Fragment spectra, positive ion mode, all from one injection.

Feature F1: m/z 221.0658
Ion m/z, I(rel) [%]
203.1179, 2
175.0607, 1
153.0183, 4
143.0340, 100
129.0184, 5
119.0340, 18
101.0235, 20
[M+H]+ of C8H12O7; probably dimethyl citrate, COC(=O)CC(O)(CC(=O)O)C(=O)OC or a near isomer. Likely class: Carboxylic acids and derivatives. Retention time: 155 s.
Peak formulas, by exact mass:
- 143.0340: C6H7O4+
- 129.0184: C5H5O4+
- 119.0340: C4H7O4+
- 101.0235: C4H5O3+
Chance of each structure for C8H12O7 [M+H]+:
- dimethyl citrate, COC(=O)CC(O)(CC(=O)O)C(=O)OC: 31%
- Citronensauredimethylester, COC(=O)CC(O)(CC(=O)OC)C(=O)O: 25%
- 3-methoxy-3-methoxycarbonylpentanedioic acid, COC(=O)C(CC(=O)O)(CC(=O)O)OC: 5%
- other: 39%

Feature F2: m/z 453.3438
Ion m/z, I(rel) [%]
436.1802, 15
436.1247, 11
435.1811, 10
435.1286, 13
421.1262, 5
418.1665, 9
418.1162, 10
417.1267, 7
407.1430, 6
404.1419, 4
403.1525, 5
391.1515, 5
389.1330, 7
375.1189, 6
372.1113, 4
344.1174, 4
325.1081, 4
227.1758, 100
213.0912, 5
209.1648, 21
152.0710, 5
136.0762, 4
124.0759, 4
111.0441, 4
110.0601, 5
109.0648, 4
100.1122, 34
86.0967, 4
Ion formula probably C24H45N4O4+. Retention time: 175 s.
Peak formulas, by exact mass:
- 227.1758: C12H23N2O2+
- 213.0912: C14H13O2+
- 209.1648: C12H21N2O+
- 152.0710: C8H10NO2+
- 136.0762: C8H10NO+
- 111.0441: C6H7O2+
- 110.0601: C6H8NO+
- 109.0648: C7H9O+
- 100.1122: C6H14N+
- 86.0967: C5H12N+

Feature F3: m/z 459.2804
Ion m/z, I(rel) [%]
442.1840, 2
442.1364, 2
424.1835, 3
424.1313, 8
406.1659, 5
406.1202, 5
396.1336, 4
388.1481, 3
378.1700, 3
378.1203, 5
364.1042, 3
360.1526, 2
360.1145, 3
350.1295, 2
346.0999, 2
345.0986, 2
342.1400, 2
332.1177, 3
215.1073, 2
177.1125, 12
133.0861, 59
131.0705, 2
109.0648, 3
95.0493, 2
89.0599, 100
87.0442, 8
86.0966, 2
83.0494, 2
[M+H]+ of C20H42O11, probably decaethylene glycol, OCCOCCOCCOCCOCCOCCOCCOCCOCCOCCO. Likely class: Organooxygen compounds. Retention time: 237 s.
Peak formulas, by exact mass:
- 177.1125: C8H17O4+ (piece *CCOCCOCCOCCO)
- 133.0861: C6H13O3+ (piece *CCOCCOCCO)
- 89.0599: C4H9O2+ (piece *CCOCCO)
- 87.0442: C4H7O2+
Chance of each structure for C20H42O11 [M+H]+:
- decaethylene glycol, OCCOCCOCCOCCOCCOCCOCCOCCOCCOCCO: 87%
- other: 13%

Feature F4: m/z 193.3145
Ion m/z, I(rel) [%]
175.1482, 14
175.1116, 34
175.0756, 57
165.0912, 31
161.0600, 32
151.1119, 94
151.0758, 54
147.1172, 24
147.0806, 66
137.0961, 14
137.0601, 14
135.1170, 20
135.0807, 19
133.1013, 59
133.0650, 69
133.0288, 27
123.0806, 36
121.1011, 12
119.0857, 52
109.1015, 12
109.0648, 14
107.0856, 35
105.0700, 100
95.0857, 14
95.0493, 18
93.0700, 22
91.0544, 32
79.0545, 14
No confident match or formula. Retention time: 338 s.

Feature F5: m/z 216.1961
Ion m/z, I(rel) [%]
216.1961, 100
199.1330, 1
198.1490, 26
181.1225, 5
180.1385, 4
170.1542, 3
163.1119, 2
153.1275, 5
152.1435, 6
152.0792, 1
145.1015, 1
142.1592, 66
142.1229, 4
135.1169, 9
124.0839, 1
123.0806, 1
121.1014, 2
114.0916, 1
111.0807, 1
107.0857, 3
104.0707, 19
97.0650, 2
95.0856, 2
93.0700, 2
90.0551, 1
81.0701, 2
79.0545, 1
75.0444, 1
Likely formula C12H25NO2 ([M+H]+, ion C12H26NO2+). Retention time: 339 s.
Peak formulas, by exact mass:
- 216.1961: C12H26NO2+ precursor
- 170.1542: C10H20NO+
- 153.1275: C10H17O+
- 152.1435: C10H18N+
- 142.1592: C9H20N+
- 142.1229: C8H16NO+
- 135.1169: C10H15+
- 104.0707: C4H10NO2+

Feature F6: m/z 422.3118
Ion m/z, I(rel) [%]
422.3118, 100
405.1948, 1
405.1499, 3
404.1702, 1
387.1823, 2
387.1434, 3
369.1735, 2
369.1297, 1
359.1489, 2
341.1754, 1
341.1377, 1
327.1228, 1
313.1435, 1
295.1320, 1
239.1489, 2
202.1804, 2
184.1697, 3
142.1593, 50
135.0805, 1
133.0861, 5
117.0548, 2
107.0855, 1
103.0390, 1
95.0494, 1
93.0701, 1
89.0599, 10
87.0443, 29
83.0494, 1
Ion formula probably C21H44NO7+. This spectrum alone may not be enough to confirm it. Retention time: 339 s.
Peak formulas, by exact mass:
- 422.3118: C21H44NO7+ precursor
- 239.1489: C10H23O6+
- 184.1697: C11H22NO+
- 133.0861: C6H13O3+
- 117.0548: C5H9O3+
- 89.0599: C4H9O2+
- 87.0443: C4H7O2+

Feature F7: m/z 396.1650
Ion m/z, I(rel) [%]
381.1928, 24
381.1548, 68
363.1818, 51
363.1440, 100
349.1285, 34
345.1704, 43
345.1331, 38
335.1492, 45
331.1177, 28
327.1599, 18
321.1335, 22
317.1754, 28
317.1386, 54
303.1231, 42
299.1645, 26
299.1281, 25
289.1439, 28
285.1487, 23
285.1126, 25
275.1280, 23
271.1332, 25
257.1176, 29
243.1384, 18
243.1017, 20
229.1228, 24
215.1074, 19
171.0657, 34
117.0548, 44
Ion formula probably C19H26NO8+. Retention time: 349 s.
Peak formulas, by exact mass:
- 349.1285: C18H21O7+
- 335.1492: C18H23O6+
- 331.1177: C18H19O6+
- 321.1335: C17H21O6+
- 317.1386: C18H21O5+
- 303.1231: C17H19O5+
- 299.1281: C18H19O4+
- 289.1439: C17H21O4+
- 285.1487: C18H21O3+
- 285.1126: C17H17O4+
- 275.1280: C16H19O4+
- 271.1332: C17H19O3+
- 257.1176: C16H17O3+
- 243.1384: C16H19O2+
- 243.1017: C15H15O3+
- 229.1228: C15H17O2+
- 215.1074: C14H15O2+
- 171.0657: C8H11O4+
- 117.0548: C5H9O3+

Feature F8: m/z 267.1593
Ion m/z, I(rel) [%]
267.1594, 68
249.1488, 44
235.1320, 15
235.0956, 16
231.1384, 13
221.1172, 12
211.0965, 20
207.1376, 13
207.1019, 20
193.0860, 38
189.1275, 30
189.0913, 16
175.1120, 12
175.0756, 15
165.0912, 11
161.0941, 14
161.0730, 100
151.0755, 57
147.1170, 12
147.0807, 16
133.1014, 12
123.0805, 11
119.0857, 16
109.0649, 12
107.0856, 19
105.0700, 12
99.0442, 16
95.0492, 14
Likely formula C15H22O4 ([M+H]+, ion C15H23O4+). Retention time: 409 s.
Peak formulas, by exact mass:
- 267.1594: C15H23O4+ precursor
- 249.1488: C15H21O3+
- 231.1384: C15H19O2+
- 221.1172: C13H17O3+
- 211.0965: C11H15O4+
- 207.1376: C13H19O2+
- 207.1019: C12H15O3+
- 193.0860: C11H13O3+
- 189.1275: C13H17O+
- 189.0913: C12H13O2+
- 175.1120: C12H15O+
- 165.0912: C10H13O2+
- 151.0755: C9H11O2+
- 147.1170: C11H15+
- 147.0807: C10H11O+
- 133.1014: C10H13+
- 123.0805: C8H11O+
- 119.0857: C9H11+
- 109.0649: C7H9O+
- 107.0856: C8H11+
- 105.0700: C8H9+
- 99.0442: C5H7O2+
- 95.0492: C6H7O+

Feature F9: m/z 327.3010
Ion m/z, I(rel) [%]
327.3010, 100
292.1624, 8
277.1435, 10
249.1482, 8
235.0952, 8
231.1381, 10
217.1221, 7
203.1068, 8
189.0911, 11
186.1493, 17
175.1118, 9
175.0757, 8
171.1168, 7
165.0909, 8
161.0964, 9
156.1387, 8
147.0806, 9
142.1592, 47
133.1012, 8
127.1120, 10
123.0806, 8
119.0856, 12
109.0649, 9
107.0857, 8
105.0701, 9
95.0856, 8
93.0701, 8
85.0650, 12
Likely formula C19H38N2O2 ([M+H]+, ion C19H39N2O2+). This scan alone may not settle the call. Retention time: 452 s.
Peak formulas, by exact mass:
- 327.3010: C19H39N2O2+ precursor
- 186.1493: C10H20NO2+
- 175.1118: C12H15O+
- 171.1168: C13H15+
- 165.0909: C10H13O2+
- 161.0964: C11H13O+
- 156.1387: C9H18NO+
- 147.0806: C10H11O+
- 142.1592: C9H20N+
- 133.1012: C10H13+
- 127.1120: C8H15O+
- 123.0806: C8H11O+
- 119.0856: C9H11+
- 109.0649: C7H9O+
- 107.0857: C8H11+
- 105.0701: C8H9+
- 95.0856: C7H11+
- 93.0701: C7H9+
- 85.0650: C5H9O+

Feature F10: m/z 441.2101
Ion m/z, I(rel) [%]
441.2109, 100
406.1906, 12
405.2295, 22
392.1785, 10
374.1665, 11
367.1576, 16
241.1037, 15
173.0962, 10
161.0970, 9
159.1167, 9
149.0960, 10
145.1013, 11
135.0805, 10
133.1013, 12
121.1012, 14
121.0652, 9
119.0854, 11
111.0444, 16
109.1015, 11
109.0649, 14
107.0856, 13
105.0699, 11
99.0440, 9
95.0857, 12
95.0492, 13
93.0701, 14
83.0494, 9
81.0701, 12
The ion is C20H34NaO9+. This ion alone may not settle the call. Retention time: 496 s.
Peak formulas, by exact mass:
- 441.2109: C20H34NaO9+ precursor
- 173.0962: C12H13O+
- 161.0970: C11H13O+
- 159.1167: C12H15+
- 149.0960: C10H13O+
- 145.1013: C11H13+
- 135.0805: C9H11O+
- 133.1013: C10H13+
- 121.1012: C9H13+
- 121.0652: C8H9O+
- 119.0854: C9H11+
- 111.0444: C6H7O2+
- 109.1015: C8H13+
- 109.0649: C7H9O+
- 107.0856: C8H11+
- 105.0699: C8H9+
- 99.0440: C5H7O2+
- 95.0857: C7H11+
- 95.0492: C6H7O+
- 93.0701: C7H9+
- 83.0494: C5H7O+
- 81.0701: C6H9+

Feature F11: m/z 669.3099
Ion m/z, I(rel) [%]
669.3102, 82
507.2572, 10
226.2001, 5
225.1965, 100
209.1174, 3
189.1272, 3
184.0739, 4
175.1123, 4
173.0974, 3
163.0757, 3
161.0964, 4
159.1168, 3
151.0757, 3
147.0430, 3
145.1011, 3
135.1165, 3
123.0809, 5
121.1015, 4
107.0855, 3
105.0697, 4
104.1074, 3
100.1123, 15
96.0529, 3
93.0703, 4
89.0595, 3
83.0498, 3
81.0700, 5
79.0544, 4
The ion is C31H50NaO14+. This ion alone may not settle the call. Much of the strong signal is not assigned to this ion. Retention time: 503 s.

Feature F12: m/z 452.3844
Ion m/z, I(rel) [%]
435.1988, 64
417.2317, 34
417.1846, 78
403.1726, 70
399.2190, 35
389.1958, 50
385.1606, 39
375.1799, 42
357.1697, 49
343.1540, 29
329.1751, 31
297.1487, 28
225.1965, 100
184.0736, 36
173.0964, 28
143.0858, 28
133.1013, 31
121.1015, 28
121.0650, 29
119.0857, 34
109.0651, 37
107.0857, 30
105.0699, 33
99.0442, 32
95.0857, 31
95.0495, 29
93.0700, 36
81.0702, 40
Fragments with one fitting formula: 143.0858 C11H11+, 133.1013 C10H13+, 121.1015 C9H13+, 121.0650 C8H9O+, 119.0857 C9H11+, 109.0651 C7H9O+, 107.0857 C8H11+, 105.0699 C8H9+, 99.0442 C5H7O2+, 95.0857 C7H11+, 95.0495 C6H7O+, 93.0700 C7H9+, 81.0702 C6H9+. Retention time: 506 s.

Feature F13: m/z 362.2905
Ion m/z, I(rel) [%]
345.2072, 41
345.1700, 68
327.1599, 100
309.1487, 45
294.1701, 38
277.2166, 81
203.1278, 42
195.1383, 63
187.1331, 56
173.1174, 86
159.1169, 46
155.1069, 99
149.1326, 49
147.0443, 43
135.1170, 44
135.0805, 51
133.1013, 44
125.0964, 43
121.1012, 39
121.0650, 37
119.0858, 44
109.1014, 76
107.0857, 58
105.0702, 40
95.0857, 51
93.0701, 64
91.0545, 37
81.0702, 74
Ion formula probably C19H40NO5+. Retention time: 532 s.
Peak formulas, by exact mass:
- 277.2166: C18H29O2+
- 203.1278: C10H19O4+
- 195.1383: C12H19O2+
- 187.1331: C10H19O3+
- 173.1174: C9H17O3+
- 159.1169: C12H15+
- 155.1069: C9H15O2+
- 149.1326: C11H17+
- 135.1170: C10H15+
- 135.0805: C9H11O+
- 133.1013: C10H13+
- 125.0964: C8H13O+
- 121.1012: C9H13+
- 121.0650: C8H9O+
- 119.0858: C9H11+
- 109.1014: C8H13+
- 107.0857: C8H11+
- 105.0702: C8H9+
- 95.0857: C7H11+
- 93.0701: C7H9+
- 91.0545: C7H7+
- 81.0702: C6H9+

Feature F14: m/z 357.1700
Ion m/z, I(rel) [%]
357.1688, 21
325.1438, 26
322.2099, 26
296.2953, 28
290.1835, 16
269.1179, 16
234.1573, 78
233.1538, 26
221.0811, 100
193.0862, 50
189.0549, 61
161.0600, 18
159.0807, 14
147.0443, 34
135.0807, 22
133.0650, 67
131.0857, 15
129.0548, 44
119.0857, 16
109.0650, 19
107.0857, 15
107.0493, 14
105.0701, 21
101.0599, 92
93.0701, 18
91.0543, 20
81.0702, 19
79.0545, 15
Ion formula probably C21H25O5+. Retention time: 590 s.
Peak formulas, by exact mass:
- 357.1688: C21H25O5+ precursor
- 325.1438: C20H21O4+
- 269.1179: C17H17O3+
- 233.1538: C15H21O2+
- 221.0811: C12H13O4+
- 193.0862: C11H13O3+
- 189.0549: C11H9O3+
- 161.0600: C10H9O2+
- 159.0807: C11H11O+
- 147.0443: C9H7O2+
- 135.0807: C9H11O+
- 133.0650: C9H9O+
- 131.0857: C10H11+
- 129.0548: C6H9O3+
- 119.0857: C9H11+
- 109.0650: C7H9O+
- 107.0857: C8H11+
- 107.0493: C7H7O+
- 105.0701: C8H9+
- 101.0599: C5H9O2+
- 93.0701: C7H9+
- 91.0543: C7H7+
- 81.0702: C6H9+
- 79.0545: C6H7+

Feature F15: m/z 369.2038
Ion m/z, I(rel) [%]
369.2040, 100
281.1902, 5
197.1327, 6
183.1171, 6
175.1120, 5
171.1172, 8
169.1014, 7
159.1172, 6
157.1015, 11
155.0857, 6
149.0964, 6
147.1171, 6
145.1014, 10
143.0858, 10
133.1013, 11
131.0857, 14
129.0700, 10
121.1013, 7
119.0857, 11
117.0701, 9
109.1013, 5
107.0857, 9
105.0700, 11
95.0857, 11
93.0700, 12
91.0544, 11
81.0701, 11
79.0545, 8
Ion formula probably C21H30NaO4+. Retention time: 617 s.
Peak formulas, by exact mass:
- 369.2040: C21H30NaO4+ precursor
- 281.1902: C20H25O+
- 197.1327: C15H17+
- 183.1171: C14H15+
- 175.1120: C12H15O+
- 171.1172: C13H15+
- 169.1014: C13H13+
- 159.1172: C12H15+
- 157.1015: C12H13+
- 155.0857: C12H11+
- 149.0964: C10H13O+
- 147.1171: C11H15+
- 145.1014: C11H13+
- 143.0858: C11H11+
- 133.1013: C10H13+
- 131.0857: C10H11+
- 129.0700: C10H9+
- 121.1013: C9H13+
- 119.0857: C9H11+
- 117.0701: C9H9+
- 109.1013: C8H13+
- 107.0857: C8H11+
- 105.0700: C8H9+
- 95.0857: C7H11+
- 93.0700: C7H9+
- 91.0544: C7H7+
- 81.0701: C6H9+
- 79.0545: C6H7+

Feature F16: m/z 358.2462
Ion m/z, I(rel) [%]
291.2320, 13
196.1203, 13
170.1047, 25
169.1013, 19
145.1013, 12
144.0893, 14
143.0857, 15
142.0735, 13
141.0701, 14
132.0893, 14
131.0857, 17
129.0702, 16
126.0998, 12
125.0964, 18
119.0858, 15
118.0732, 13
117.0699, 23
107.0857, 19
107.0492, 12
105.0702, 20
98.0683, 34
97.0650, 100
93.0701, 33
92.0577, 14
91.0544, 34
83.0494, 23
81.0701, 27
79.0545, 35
Fragments with one fitting formula: 145.1013 C11H13+, 143.0857 C11H11+, 141.0701 C11H9+, 131.0857 C10H11+, 129.0702 C10H9+, 125.0964 C8H13O+, 119.0858 C9H11+, 117.0699 C9H9+, 107.0857 C8H11+, 107.0492 C7H7O+, 105.0702 C8H9+, 97.0650 C6H9O+, 93.0701 C7H9+, 91.0544 C7H7+, 83.0494 C5H7O+, 81.0701 C6H9+, 79.0545 C6H7+. Retention time: 648 s.

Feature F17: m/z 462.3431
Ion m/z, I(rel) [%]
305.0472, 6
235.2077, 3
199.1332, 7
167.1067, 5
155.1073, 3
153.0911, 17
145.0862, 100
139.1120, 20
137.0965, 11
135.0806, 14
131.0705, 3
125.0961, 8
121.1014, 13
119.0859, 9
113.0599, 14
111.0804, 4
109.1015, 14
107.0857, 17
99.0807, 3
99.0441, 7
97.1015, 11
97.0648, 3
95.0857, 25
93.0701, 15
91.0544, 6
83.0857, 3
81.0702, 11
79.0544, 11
Ion formula probably C24H48NO7+. Retention time: 666 s.
Peak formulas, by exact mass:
- 199.1332: C11H19O3+
- 167.1067: C10H15O2+
- 153.0911: C9H13O2+
- 145.0862: C7H13O3+
- 139.1120: C9H15O+
- 137.0965: C9H13O+
- 135.0806: C9H11O+
- 125.0961: C8H13O+
- 121.1014: C9H13+
- 119.0859: C9H11+
- 113.0599: C6H9O2+
- 109.1015: C8H13+
- 107.0857: C8H11+
- 99.0441: C5H7O2+
- 97.1015: C7H13+
- 95.0857: C7H11+
- 93.0701: C7H9+
- 91.0544: C7H7+
- 81.0702: C6H9+
- 79.0544: C6H7+

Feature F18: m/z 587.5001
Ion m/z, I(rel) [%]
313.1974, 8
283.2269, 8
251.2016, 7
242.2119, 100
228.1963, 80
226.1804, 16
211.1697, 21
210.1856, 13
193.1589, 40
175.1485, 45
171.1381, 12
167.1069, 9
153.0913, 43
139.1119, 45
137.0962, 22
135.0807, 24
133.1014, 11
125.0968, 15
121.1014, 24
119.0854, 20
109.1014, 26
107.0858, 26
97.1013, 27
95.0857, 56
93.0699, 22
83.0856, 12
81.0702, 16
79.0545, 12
Candidate ion formulas, none certain: C33H67N2O6+ (97% of fragment height). The first would be C33H63NO6 as [M+NH4]+. If C33H67N2O6+: fragments: 283.2269 C17H31O3+, 251.2016 C16H27O2+, 242.2119 C14H28NO2+, 228.1963 C13H26NO2+, 226.1804 C13H24NO2+, 211.1697 C13H23O2+, 210.1856 C13H24NO+, 193.1589 C13H21O+, 175.1485 C13H19+, 171.1381 C10H19O2+, 167.1069 C10H15O2+, 153.0913 C9H13O2+, 139.1119 C9H15O+, 137.0962 C9H13O+, 135.0807 C9H11O+, 133.1014 C10H13+, 125.0968 C8H13O+, 121.1014 C9H13+, 119.0854 C9H11+, 109.1014 C8H13+, 107.0858 C8H11+, 97.1013 C7H13+, 95.0857 C7H11+, 93.0699 C7H9+, 83.0856 C6H11+, 81.0702 C6H9+, 79.0545 C6H7+. Retention time: 695 s.

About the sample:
Source given for the study: Ocean Environmental Samples
Acquired on: Q Exactive
Method: Q Exactive
Title: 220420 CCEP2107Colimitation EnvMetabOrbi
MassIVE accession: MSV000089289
